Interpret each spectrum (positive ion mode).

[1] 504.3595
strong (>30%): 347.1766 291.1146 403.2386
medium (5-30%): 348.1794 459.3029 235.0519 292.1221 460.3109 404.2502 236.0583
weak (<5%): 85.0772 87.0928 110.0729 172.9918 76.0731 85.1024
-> Neutral losses: C2H7N to 459.3029. Candidate ion formulas, none certain: C32H46N3O2+, score 0.11. Eluted at 365 s.

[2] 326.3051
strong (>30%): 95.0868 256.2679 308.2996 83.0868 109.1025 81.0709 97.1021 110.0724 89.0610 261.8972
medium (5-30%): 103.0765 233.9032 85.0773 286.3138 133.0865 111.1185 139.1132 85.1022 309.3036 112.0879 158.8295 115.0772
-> Low-mass fragments fit 97.1021 C7H13+, 85.1022 C6H13+. Eluted at 365 s.

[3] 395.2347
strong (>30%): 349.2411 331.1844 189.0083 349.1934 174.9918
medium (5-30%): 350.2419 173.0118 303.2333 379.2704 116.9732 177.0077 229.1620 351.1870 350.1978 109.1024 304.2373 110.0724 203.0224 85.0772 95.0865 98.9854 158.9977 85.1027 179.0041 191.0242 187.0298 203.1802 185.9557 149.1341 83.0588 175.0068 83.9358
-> Neutral losses: C2H6O to 349.1934. Low-mass fragments fit 95.0865 C7H11+. Eluted at 353 s.

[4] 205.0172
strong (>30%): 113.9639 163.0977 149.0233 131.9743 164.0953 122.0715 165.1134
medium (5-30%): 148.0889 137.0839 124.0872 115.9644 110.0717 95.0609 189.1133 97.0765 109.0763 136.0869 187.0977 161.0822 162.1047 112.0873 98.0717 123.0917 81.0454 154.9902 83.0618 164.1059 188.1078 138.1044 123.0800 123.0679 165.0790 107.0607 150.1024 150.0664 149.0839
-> Unassigned. Eluted at 371 s.

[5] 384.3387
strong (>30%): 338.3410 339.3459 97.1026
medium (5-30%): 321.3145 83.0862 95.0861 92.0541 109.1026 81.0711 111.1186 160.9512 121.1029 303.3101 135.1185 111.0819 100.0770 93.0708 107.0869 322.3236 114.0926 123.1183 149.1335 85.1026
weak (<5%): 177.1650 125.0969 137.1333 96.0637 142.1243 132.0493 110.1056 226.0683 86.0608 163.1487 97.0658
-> Low-mass fragments fit 149.1335 C11H17+, 95.0861 C7H11+, 93.0708 C7H9+, 83.0862 C6H11+. Eluted at 358 s.

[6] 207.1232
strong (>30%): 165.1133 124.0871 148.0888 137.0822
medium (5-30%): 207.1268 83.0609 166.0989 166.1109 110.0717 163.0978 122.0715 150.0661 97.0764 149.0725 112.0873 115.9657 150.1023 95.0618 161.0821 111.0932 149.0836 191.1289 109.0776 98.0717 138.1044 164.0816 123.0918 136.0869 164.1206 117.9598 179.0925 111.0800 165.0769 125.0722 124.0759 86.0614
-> Tentative composition C10H15N4O+. The call may need more than this one scan. Eluted at 354 s.
Peak formulas, by exact mass: 207.1268 C10H15N4O+ precursor; 179.0925 C8H11N4O+ loss of C2H4; 166.1109 C9H14N2O+•; 166.0989 C8H12N3O+ loss of C2H3N; 165.1133 C8H13N4+ loss of C2H2O; 165.0769 C7H9N4O+ loss of C3H6; 164.0816 C8H10N3O+ loss of C2H5N; 163.0978 C8H11N4+ loss of C2H4O; 161.0821 C8H9N4+ loss of C2H6O; 150.1023 C8H12N3+ loss of C2H3NO; 150.0661 C7H8N3O+ loss of C3H7N; 149.0836 C9H11NO+•; 137.0822 C6H9N4+ loss of C4H6O; 136.0869 C7H10N3+ loss of C3H5NO; 125.0722 C6H9N2O+ loss of C4H6N2; 124.0871 C6H10N3+ loss of C4H5NO; 124.0759 C7H10NO+ loss of C3H5N3; 123.0918 C7H11N2+ loss of C3H4N2O; 122.0715 C6H8N3+ loss of C4H7NO; 112.0873 C5H10N3+ loss of C5H5NO; 111.0800 C7H11O+ loss of C3H4N4; 110.0717 C5H8N3+ loss of C5H7NO; 98.0717 C4H8N3+; 97.0764 C5H9N2+; 83.0609 C4H7N2+

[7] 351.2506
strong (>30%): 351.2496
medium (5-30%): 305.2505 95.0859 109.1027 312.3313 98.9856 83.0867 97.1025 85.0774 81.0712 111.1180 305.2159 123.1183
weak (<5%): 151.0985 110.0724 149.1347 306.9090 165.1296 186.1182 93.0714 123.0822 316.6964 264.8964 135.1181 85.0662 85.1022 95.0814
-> The ion is C19H36NaO4+. Another ion of the same compound would help confirm this. Eluted at 364 s.

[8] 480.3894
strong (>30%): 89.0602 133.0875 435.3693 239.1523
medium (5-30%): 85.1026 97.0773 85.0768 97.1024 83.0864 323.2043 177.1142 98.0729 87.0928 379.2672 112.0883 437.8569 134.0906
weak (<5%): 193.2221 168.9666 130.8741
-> Neutral losses: CH3NO to 435.3693. Low-mass fragments fit 89.0602 C4H9O2+, 85.0768 C4H9N2+, 83.0864 C6H11+. Often a marker: 89.0602 (polyethylene glycol unit); isomers are possible. Eluted at 354 s.

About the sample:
Source given for the study: environmental samples
Acquired on: Q-Exactive
Preparation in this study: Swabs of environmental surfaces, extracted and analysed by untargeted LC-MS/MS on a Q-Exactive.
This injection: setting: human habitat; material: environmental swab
Project: MS Human Habitat Group 2
Accession: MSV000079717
